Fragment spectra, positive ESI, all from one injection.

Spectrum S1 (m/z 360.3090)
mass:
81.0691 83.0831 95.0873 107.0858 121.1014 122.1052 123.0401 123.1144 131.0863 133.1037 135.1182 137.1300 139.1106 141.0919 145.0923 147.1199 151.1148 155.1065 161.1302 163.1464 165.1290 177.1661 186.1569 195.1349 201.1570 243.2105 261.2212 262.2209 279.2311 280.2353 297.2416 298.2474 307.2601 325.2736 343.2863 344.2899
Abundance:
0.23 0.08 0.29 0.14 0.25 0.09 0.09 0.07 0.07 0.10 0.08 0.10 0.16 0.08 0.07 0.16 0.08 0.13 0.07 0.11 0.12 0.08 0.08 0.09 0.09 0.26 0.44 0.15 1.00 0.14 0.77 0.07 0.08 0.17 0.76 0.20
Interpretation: Likely formula C20H38O4 ([M+NH4]+, ion C20H42NO4+). Class: Fatty Acyls. Elutes at 7.8 min.
Fragment ions: 81.0691 C6H9+; 107.0858 C8H11+; 121.1014 C9H13+; 139.1106 C9H15O+; 155.1065 C9H15O2+; 243.2105 C18H27+; 261.2212 C18H29O+ loss of C2H13NO3; 279.2311 C18H31O2+ loss of C2H11NO2; 297.2416 C18H33O3+ loss of C2H9NO; 325.2736 C20H37O3+ loss of H2O + NH3

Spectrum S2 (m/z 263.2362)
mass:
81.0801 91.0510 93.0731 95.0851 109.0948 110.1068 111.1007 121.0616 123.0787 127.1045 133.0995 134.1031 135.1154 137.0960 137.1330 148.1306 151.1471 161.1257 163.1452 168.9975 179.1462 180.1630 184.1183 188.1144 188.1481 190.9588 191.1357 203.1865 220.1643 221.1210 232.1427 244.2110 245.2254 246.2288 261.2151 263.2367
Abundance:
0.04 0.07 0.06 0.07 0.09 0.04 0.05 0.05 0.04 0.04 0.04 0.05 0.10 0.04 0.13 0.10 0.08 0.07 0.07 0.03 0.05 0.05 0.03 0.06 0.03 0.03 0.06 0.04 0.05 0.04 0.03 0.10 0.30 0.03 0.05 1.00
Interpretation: Composition C18H31O+; not identified further. Elutes at 7.9 min.

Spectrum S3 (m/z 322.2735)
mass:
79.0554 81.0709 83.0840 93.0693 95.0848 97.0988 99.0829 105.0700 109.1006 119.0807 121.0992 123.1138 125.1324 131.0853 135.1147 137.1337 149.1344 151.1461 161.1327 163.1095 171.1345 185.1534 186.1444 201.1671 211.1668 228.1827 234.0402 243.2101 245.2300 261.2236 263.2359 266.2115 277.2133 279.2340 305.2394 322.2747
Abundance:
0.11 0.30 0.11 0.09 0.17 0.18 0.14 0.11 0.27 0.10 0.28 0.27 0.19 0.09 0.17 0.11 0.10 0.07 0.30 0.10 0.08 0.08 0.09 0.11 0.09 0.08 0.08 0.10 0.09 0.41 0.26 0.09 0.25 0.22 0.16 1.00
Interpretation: Losses from the precursor: C4H8 to 266.2115. Fragments with one fitting formula: 125.1324 C9H17+, 119.0807 C4H11N2O2+, 109.1006 C8H13+, 105.0700 C8H9+, 95.0848 C7H11+, 93.0693 C7H9+. No confident formula. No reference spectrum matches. Elutes at 7.9 min.

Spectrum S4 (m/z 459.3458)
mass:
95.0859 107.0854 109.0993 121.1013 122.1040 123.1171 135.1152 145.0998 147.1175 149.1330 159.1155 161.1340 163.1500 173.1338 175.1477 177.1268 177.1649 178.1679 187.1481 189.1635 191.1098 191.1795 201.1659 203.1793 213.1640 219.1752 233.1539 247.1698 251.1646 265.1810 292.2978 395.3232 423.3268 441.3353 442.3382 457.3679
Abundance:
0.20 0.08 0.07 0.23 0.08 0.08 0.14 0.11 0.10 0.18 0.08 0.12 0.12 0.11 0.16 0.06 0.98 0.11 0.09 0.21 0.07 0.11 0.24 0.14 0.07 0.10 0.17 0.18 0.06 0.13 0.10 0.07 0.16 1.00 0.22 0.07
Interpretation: Composition C29H47O4+; not identified further. This scan alone may not settle the call. Elutes at 7.9 min.

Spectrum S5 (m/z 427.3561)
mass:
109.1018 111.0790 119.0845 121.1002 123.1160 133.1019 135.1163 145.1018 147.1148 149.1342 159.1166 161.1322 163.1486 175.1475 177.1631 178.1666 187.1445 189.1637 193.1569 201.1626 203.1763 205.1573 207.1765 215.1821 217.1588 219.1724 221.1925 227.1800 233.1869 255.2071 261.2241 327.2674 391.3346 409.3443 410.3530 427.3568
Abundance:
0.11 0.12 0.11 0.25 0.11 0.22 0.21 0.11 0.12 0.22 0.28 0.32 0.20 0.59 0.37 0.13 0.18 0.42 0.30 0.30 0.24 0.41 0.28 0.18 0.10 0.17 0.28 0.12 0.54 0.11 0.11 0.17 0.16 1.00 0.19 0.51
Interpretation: Likely formula C29H46O2 ([M+H]+, ion C29H47O2+). Elutes at 7.9 min.
Fragment ions: 111.0790 C7H11O+; 119.0845 C9H11+; 121.1002 C9H13+; 123.1160 C9H15+; 135.1163 C10H15+; 159.1166 C12H15+; 161.1322 C12H17+; 175.1475 C13H19+; 177.1631 C13H21+; 189.1637 C14H21+; 201.1626 C15H21+; 205.1573 C14H21O+; 217.1588 C15H21O+; 219.1724 C15H23O+; 327.2674 C23H35O+; 391.3346 C29H43+ loss of 2 H2O; 409.3443 C29H45O+ loss of H2O; 410.3530 C29H46O+•; 427.3568 precursor

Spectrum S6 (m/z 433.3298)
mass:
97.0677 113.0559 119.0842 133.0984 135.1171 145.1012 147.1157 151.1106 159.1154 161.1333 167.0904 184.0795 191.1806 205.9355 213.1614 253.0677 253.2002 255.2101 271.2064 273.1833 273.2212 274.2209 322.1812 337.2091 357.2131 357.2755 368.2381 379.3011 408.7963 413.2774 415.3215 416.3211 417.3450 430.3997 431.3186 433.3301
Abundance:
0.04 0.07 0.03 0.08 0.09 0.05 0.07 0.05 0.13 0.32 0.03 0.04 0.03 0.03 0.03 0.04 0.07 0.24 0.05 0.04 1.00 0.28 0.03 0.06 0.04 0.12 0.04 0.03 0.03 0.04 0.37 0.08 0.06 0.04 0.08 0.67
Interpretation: Tentative composition C27H45O4+. This scan alone may not settle the call. Elutes at 7.9 min.
Fragment ions: 135.1171 C10H15+; 145.1012 C11H13+; 147.1157 C11H15+; 151.1106 C10H15O+; 159.1154 C12H15+; 255.2101 C19H27+; 273.1833 C18H25O2+; 273.2212 C19H29O+; 433.3301 precursor
Ranked candidates for C27H44O4 [M+H]+: 0.18 Calcitetrol, C=C1C(=CC=C2CCCC3(C)C2CCC3C(C)CCC(O)C(C)(C)O)CC(O)CC1O; 0.07 CC1COC(C2(O)OC3CC4C5CCC6CC(O)CCC6(C)C5CCC4(C)C3C2C)C1; 0.03 CC1COC2(OC3CC4C5CCC6CC(O)CCC6(C)C5CCC4(C)C3C2C)C1CO; 0.72 other

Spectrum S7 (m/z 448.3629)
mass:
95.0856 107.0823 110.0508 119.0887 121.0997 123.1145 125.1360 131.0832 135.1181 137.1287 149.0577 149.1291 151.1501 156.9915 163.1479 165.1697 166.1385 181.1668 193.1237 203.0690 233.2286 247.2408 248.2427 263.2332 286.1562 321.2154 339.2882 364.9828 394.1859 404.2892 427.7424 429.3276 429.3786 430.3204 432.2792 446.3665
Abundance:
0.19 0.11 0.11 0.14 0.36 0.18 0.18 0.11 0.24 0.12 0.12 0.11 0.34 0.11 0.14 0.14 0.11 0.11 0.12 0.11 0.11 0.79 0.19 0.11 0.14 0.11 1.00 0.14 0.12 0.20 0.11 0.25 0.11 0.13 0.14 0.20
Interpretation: Tentative composition C24H50NO6+. Much of the strong signal is not assigned to this ion. Elutes at 7.9 min.

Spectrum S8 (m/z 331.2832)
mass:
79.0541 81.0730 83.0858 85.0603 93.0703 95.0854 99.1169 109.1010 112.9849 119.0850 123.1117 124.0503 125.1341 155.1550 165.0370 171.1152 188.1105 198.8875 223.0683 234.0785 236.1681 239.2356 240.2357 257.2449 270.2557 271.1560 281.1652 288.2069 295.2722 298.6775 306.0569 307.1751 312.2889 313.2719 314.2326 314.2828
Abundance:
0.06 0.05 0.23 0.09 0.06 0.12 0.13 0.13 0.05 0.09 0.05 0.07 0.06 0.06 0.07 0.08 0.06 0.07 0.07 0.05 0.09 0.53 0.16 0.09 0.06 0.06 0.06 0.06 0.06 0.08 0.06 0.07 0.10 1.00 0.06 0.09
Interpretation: Likely formula C19H38O4 ([M+H]+, ion C19H39O4+). Elutes at 8.0 min.
Fragment ions: 79.0541 C6H7+; 83.0858 C6H11+; 93.0703 C7H9+; 95.0854 C7H11+; 99.1169 C7H15+; 109.1010 C8H13+; 119.0850 C9H11+; 239.2356 C16H31O+ loss of C3H8O3; 313.2719 C19H37O3+ loss of H2O

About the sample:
Species: Mus musculus
Acquired on: Bruker impact HD (Q-TOF)
Preparation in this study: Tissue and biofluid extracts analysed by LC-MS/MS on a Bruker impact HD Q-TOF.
Time: embryonic day 17.5
Project: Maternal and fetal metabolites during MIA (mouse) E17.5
